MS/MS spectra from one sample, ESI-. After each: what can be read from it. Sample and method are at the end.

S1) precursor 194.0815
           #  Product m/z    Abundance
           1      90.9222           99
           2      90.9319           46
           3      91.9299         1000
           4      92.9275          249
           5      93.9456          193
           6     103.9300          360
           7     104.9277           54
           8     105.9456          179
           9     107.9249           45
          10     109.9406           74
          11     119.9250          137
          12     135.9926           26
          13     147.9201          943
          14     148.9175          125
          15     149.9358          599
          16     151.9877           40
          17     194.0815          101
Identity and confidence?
Reads as inorganic or metal-containing ion. The spectrum may be mixed. Eluted at 340 s. CE 21.5.

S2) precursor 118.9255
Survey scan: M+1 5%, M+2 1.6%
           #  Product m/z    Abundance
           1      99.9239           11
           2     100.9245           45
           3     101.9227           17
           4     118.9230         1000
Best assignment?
Reads as inorganic or metal-containing ion. Eluted at 340 s. CE 21.5.

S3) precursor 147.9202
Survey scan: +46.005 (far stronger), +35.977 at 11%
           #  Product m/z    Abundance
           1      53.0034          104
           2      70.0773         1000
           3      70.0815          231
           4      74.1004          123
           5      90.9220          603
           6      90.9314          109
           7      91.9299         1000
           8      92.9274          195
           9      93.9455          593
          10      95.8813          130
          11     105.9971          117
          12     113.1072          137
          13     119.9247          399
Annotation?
Reads as inorganic or metal-containing ion. Eluted at 341 s. CE 21.5.

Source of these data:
Source: Solanum lycopersicum
MS platform: Thermo Q Exactive Plus Orbitrap
Strain: Moneymaker
Extract: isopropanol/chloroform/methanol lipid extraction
Material: roots
Method: C30 reversed phase, negative mode
Treatment: hypoxia (48 h waterlogging)
Dataset: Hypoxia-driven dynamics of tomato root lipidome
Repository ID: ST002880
